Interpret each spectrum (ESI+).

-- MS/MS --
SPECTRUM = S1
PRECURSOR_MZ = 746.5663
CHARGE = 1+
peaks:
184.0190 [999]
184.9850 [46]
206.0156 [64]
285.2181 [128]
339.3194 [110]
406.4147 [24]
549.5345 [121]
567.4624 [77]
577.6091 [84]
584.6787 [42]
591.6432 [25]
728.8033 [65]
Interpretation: Tentative composition C41H81NO8P+. A better scan would help confirm this. Much of the strong signal is not assigned to this ion. It comes off at 1225 s.

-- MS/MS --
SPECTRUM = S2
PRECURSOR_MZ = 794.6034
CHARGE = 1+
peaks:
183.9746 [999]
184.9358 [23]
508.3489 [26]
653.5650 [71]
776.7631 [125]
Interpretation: Tentative composition C46H85NO7P+. Much of the strong signal is not assigned to this ion. It comes off at 1265 s.

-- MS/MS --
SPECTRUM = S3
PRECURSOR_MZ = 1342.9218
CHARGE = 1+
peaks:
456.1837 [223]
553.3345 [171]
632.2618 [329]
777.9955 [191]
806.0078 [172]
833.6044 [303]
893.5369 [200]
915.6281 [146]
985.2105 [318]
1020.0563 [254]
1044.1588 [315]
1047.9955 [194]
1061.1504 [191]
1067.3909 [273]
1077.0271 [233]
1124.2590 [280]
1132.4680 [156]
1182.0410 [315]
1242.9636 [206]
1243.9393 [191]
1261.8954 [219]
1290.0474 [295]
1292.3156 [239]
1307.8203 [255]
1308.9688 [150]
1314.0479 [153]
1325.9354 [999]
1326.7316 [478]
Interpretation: The ion is C84H130NO8P2+. Another ion of the same compound would help confirm this. It comes off at 1287 s.

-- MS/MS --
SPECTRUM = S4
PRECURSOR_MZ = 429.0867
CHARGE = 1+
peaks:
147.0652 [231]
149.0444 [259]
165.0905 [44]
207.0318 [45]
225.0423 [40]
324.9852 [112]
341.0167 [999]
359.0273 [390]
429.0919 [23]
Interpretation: Reads as siloxane background ion. It comes off at 1325 s.

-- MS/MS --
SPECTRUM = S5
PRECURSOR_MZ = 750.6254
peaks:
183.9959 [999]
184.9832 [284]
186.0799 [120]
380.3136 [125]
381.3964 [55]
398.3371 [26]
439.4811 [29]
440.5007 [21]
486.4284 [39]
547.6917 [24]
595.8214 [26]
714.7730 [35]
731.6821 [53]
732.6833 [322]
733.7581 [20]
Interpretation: Tentative composition C42H87NO7P+. The selected precursor is its M+2 isotope peak. It comes off at 1355 s.

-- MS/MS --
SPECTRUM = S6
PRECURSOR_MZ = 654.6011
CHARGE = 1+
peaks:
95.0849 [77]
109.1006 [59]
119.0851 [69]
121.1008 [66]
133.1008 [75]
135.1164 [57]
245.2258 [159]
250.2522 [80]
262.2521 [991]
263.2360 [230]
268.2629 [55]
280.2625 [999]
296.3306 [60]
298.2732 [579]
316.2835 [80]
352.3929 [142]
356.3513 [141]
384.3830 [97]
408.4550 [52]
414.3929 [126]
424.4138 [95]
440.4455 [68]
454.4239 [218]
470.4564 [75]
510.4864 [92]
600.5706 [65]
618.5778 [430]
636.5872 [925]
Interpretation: C40H80NO5+; most likely C40H79NO5 as [M+H]+. No structure assigned. Likely class: Sphingolipids. It comes off at 1359 s.
Peak assignments: 95.0849 = C7H11+; 109.1006 = C8H13+; 119.0851 = C9H11+; 121.1008 = C9H13+; 133.1008 = C10H13+; 135.1164 = C10H15+; 245.2258 = C18H29+; 250.2522 = C17H32N+; 262.2521 = C18H32N+; 263.2360 = C18H31O+; 268.2629 = C17H34NO+; 280.2625 = C18H34NO+; 296.3306 = C20H42N+; 298.2732 = C18H36NO2+; 316.2835 = C18H38NO3+; 352.3929 = C24H50N+; 356.3513 = C22H46NO2+; 384.3830 = C24H50NO2+; 408.4550 = C28H58N+; 414.3929 = C25H52NO3+; 424.4138 = C27H54NO2+; 440.4455 = C28H58NO2+; 454.4239 = C28H56NO3+; 470.4564 = C29H60NO3+ (C11H20O2 lost); 510.4864 = C32H64NO3+ (C8H16O2 lost); 600.5706 = C40H74NO2+ (3 H2O lost); 618.5778 = C40H76NO3+ (2 H2O lost)

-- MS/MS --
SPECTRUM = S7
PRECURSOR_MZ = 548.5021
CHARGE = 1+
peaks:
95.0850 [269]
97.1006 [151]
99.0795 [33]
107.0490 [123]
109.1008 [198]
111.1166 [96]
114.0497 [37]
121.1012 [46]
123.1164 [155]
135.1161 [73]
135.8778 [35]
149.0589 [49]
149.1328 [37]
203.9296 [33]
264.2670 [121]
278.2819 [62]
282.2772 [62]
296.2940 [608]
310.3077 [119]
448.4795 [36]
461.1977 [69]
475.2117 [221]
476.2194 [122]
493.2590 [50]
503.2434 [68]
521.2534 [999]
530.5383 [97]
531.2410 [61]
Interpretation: Tentative composition C35H66NO3+. This spectrum alone may not be enough to confirm it. It comes off at 1421 s.
Peak assignments: 95.0850 = C7H11+; 97.1006 = C7H13+; 107.0490 = C7H7O+; 109.1008 = C8H13+; 111.1166 = C8H15+; 121.1012 = C9H13+; 123.1164 = C9H15+; 135.1161 = C10H15+; 149.0589 = C9H9O2+; 264.2670 = C18H34N+; 282.2772 = C18H36NO+; 296.2940 = C19H38NO+

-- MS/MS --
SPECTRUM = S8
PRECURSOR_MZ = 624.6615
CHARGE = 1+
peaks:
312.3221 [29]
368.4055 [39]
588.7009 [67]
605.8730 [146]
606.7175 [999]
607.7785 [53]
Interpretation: Reads as inorganic or metal-containing ion. It comes off at 1447 s.

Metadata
Source given for the study: soil microbial community
Mass spectrometer: LTQ Orbitrap Velos Pro
Method: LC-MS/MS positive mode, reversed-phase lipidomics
Time: 0 min after wet-up
Material: arid grassland soil
Treatment: dry soil, no rewetting
Title: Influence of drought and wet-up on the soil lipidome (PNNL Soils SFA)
